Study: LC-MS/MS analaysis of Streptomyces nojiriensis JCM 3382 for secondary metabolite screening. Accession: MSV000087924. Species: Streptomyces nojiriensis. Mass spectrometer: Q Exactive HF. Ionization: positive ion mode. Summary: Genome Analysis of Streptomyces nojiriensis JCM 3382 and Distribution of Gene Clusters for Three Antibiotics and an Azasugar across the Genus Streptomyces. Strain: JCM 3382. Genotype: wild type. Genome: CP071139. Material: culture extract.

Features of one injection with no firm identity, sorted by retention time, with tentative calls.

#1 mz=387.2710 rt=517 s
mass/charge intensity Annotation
70.066 0.06 C4H8N+
72.082 0.04 C4H10N+
86.097 0.06 C5H12N+
115.087 0.03
118.087 1.00 C5H12NO2+
119.090 0.05
140.068 0.06
187.108 0.03
211.144 0.04 C11H19N2O2+
270.192 0.72 C12H24N5O2+
271.195 0.11
Result: Tentative composition C17H35N6O4+. (p = 0.64)

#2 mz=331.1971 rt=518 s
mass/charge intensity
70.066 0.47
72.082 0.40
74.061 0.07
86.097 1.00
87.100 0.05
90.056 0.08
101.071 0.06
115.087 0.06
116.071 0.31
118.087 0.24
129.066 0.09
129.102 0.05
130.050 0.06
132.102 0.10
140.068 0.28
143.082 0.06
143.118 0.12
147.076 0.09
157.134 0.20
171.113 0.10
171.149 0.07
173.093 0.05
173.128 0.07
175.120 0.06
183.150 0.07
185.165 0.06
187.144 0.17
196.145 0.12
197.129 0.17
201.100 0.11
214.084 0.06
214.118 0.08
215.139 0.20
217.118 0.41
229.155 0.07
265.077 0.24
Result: By mass alone: 173.093 C7H13N2O3+, 171.149 C9H19N2O+, 171.113 C8H15N2O2+, 157.134 C8H17N2O+, 147.076 C5H11N2O3+, 143.118 C7H15N2O+, 143.082 C6H11N2O2+, 132.102 C6H14NO2+, 130.050 C5H8NO3+, 129.102 C6H13N2O+, 129.066 C5H9N2O2+, 118.087 C5H12NO2+, 116.071 C5H10NO2+, 115.087 C5H11N2O+, 101.071 C4H9N2O+, 90.056 C3H8NO2+, 86.097 C5H12N+.

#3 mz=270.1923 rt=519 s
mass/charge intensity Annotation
60.056 0.03
70.066 0.33 C4H8N+
72.082 0.03
114.066 0.07 C4H8N3O+
116.071 0.14 C5H10NO2+
118.087 0.04 C5H12NO2+
124.037 0.06
134.019 0.08
135.003 0.05
139.087 0.04
140.068 0.08
142.048 0.07
152.032 0.05
154.084 0.07
155.043 0.04
158.081 0.07
166.098 0.42 C8H12N3O+
168.113 0.04
183.149 0.08 C10H19N2O+ (C2H5N3O lost)
211.144 0.95 C11H19N2O2+ (CH5N3 lost)
212.148 0.11
225.136 0.03
229.130 0.32
253.130 0.12
253.166 0.19 C12H21N4O2+ (NH3 lost)
263.058 0.03
268.127 0.03
270.192 1.00 C12H24N5O2+ precursor
Result: Tentative composition C12H24N5O2+. Class: Carboxylic acids and derivatives. (p = 0.71).
Structure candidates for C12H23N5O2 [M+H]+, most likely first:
- cyclo(L-Leu-Arg), CC(C)CC1NC(=O)C(CCCNC(=N)N)NC1=O 20%
- something else 80%

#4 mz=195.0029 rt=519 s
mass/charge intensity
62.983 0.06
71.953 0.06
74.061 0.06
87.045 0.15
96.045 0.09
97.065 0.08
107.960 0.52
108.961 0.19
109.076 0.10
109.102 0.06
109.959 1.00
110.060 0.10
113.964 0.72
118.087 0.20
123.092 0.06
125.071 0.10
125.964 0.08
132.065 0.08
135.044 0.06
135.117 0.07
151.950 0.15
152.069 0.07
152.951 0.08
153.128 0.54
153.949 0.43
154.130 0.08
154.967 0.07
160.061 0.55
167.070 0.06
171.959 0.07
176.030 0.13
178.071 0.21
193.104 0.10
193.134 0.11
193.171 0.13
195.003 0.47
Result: Not annotated.

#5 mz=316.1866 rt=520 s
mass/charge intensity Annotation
70.066 0.72 C4H8N+
72.082 0.51 C4H10N+
74.061 0.06 C3H8NO+
86.097 0.70 C5H12N+
90.977 0.11
116.071 1.00 C5H10NO2+
118.087 0.38 C5H12NO2+
128.107 0.11 C7H14NO+
129.102 0.07 C6H13N2O+
133.061 0.10 C4H9N2O3+
140.068 0.33
143.118 0.36 C7H15N2O+
147.077 0.09 C5H11N2O3+
148.060 0.06 C5H10NO4+
155.118 0.06 C8H15N2O+
157.097 0.21 C7H13N2O2+
157.134 0.23 C8H17N2O+
158.092 0.07
171.113 0.12 C8H15N2O2+
171.149 0.08 C9H19N2O+
173.129 0.62 C8H17N2O2+
183.113 0.07 C9H15N2O2+
183.149 0.06 C10H19N2O+
185.092 0.07 C8H13N2O3+
197.092 0.10 C9H13N2O3+
200.140 0.11 C9H18N3O2+
201.123 0.24 C9H17N2O3+
203.102 0.24
215.139 0.18 C10H19N2O3+
217.119 0.10 C9H17N2O4+ (C5H9NO lost)
229.155 0.21 C11H21N2O3+ (C3H5NO2 lost)
248.062 0.08
249.082 0.21
253.017 0.08
271.028 0.08
282.191 0.06
Result: [M+H]+ of C14H25N3O5; a weak lead is Leu-Ser-Pro, CC(C)CC(N)C(=O)NC(CO)C(=O)N1CCCC1C(=O)O or something close to it. (p = 0.51).
Structure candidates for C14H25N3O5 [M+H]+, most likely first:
- Leu-Ser-Pro, CC(C)CC(N)C(=O)NC(CO)C(=O)N1CCCC1C(=O)O 8%
- Ser-Ile-Pro, CCC(C)C(NC(=O)C(N)CO)C(=O)N1CCCC1C(=O)O 6%
- Ser-Leu-Pro, CC(C)CC(NC(=O)C(N)CO)C(=O)N1CCCC1C(=O)O 6%
- something else 80%

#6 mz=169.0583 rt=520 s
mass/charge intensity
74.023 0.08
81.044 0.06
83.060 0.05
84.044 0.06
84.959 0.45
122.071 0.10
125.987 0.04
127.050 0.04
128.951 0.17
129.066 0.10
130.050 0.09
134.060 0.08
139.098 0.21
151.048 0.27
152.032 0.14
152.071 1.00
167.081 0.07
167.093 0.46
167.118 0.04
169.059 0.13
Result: Tentative composition C5H10N2NaO3+. This spectrum alone may not be enough to confirm it. Some main peaks are unassigned, so the spectrum may be mixed.

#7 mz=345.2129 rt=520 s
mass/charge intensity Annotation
70.066 0.23 C4H8N+
72.082 0.51 C4H10N+
84.081 0.04 C5H10N+
86.097 0.64 C5H12N+
87.100 0.03
90.977 0.07
116.071 0.15 C5H10NO2+
118.087 0.43 C5H12NO2+
126.092 0.05 C7H12NO+
129.102 0.06 C6H13N2O+
130.050 0.05 C5H8NO3+
133.061 0.12 C4H9N2O3+
140.068 1.00
141.072 0.09
142.948 0.08
143.082 0.04
143.118 0.05 C7H15N2O+
146.019 0.07
147.077 0.07 C5H11N2O3+
157.097 0.03
157.134 0.07 C8H17N2O+
171.113 0.05 C8H15N2O2+
171.149 0.08 C9H19N2O+
185.129 0.04
185.165 0.29 C10H21N2O+
189.123 0.06 C8H17N2O3+
200.140 0.04
201.124 0.06 C9H17N2O3+
203.139 0.03
210.018 0.09
229.130 0.09 C9H17N4O3+
230.151 0.05 C10H20N3O3+
245.114 0.12 C10H17N2O5+
276.093 0.04
330.074 0.11
343.068 0.05
Result: Tentative composition C15H29N4O5+. This spectrum alone may not be enough to confirm it. (p = 0.62)

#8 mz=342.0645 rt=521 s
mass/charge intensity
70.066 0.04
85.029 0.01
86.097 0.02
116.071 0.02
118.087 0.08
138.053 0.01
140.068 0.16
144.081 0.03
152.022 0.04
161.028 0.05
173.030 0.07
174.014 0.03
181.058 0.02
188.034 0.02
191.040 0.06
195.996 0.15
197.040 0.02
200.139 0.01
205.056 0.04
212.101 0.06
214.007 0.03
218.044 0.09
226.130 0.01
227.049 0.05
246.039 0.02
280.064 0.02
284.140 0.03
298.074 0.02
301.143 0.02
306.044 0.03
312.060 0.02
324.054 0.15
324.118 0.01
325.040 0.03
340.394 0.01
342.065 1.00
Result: Precursor loses NH3 to 325.040, H2O to 324.054, 2 H2O to 306.044. By mass alone: 144.081 C10H10N+, 118.087 C5H12NO2+, 116.071 C5H10NO2+, 86.097 C5H12N+, 85.029 C4H5O2+.

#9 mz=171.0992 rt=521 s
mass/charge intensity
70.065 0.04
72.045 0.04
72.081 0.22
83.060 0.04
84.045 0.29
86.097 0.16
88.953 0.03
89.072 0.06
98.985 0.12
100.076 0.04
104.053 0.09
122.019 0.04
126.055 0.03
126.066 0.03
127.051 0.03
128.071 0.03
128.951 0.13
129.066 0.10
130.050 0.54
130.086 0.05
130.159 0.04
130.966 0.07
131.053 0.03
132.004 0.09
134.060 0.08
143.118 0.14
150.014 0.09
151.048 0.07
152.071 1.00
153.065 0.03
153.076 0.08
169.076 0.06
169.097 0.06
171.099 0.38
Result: By mass alone: 129.066 C5H9N2O2+.

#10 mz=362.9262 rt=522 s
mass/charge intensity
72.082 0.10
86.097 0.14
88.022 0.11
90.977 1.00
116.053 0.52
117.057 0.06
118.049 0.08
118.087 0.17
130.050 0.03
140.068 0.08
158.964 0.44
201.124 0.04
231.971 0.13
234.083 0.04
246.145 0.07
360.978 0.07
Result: Reads as inorganic or metal-containing ion. (p = 0.80)

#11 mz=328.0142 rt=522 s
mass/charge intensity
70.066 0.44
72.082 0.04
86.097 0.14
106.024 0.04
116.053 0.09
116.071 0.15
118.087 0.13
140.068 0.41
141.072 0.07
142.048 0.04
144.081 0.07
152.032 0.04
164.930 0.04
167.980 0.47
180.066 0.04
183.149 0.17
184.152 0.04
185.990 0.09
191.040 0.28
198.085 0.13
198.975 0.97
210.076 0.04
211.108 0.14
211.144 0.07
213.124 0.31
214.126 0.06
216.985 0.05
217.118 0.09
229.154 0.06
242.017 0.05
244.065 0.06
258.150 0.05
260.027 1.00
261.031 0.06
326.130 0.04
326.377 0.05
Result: By mass alone: 144.081 C10H10N+, 118.087 C5H12NO2+, 116.071 C5H10NO2+, 86.097 C5H12N+.

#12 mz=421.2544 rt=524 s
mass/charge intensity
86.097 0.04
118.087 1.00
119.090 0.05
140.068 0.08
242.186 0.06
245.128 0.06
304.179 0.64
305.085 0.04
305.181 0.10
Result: By mass alone: 118.087 C5H12NO2+. Formula candidates: C19H37N2O8+ (score 0.26, explains 52%).

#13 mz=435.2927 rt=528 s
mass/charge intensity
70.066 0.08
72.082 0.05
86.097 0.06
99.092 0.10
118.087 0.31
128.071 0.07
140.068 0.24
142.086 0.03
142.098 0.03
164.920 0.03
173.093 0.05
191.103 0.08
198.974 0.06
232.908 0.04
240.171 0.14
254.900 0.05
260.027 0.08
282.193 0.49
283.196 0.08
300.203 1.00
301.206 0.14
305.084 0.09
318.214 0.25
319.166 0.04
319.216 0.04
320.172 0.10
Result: By mass alone: 128.071 C6H10NO2+, 118.087 C5H12NO2+, 99.092 C5H11N2+, 86.097 C5H12N+. Formula candidates: C18H39N6O6+ (score 0.28, explains 60%).

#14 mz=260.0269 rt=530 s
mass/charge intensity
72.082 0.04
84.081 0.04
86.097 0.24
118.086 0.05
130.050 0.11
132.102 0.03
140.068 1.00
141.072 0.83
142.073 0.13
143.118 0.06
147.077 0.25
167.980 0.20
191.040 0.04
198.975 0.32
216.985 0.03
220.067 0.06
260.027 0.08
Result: Unknown.

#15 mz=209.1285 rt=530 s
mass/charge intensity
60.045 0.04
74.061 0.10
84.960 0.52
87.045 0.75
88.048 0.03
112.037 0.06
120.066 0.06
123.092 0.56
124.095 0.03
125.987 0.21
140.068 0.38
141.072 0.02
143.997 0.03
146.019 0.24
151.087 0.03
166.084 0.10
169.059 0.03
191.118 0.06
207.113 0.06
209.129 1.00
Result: Tentative composition C11H17N2O2+. This ion alone may not settle the call.

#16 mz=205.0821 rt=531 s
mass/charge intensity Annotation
58.066 0.09 C3H8N+
60.045 0.14 C2H6NO+
70.066 0.09 C4H8N+
72.082 1.00 C4H10N+
74.061 0.17 C3H8NO+
75.056 0.43 C2H7N2O+
76.040 0.26 C2H6NO2+
76.077 0.21 C3H10NO+
82.066 0.11 C5H8N+
84.045 0.45 C4H6NO+
86.097 0.11 C5H12N+
102.055 0.15 C4H8NO2+
113.964 0.23
116.071 0.20 C5H10NO2+ (C2H3NO3 lost)
118.087 0.10 C5H12NO2+ (C2HNO3 lost)
124.040 0.06 C6H6NO2+ (CH7NO3 lost)
128.071 0.52 C6H10NO2+ (CH3NO3 lost)
130.050 0.88 C5H8NO3+ (C2H5NO2 lost)
134.045 0.18 C4H8NO4+ (C3H5NO lost)
141.066 0.14 C6H9N2O2+ (CH2O2 + H2O lost)
141.102 0.52
142.050 0.23 C6H8NO3+ (CH5NO2 lost)
142.086 0.27
144.066 0.07 C6H10NO3+ (CH3NO2 lost)
146.081 0.16 C6H12NO3+ (CHNO2 lost)
148.061 0.36 C5H10NO4+ (C2H3NO lost)
149.024 0.11
159.077 0.10 C6H11N2O3+ (CH2O2 lost)
164.919 0.07
170.045 0.22 C7H8NO4+ (H2O + NH3 lost)
170.081 0.22
187.072 0.20 C7H11N2O4+ (H2O lost)
187.108 0.47
188.056 0.14 C7H10NO5+ (NH3 lost)
188.092 0.29
205.080 0.09
Result: Likely glycyl-glutamate, NCC(=O)NC(CCC(=O)O)C(=O)O or a close isomer (C7H12N2O5, [M+H]+). (p = 0.70).
Structure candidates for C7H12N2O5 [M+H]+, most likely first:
- glycyl-glutamate, NCC(=O)NC(CCC(=O)O)C(=O)O 70%
- something else 30%
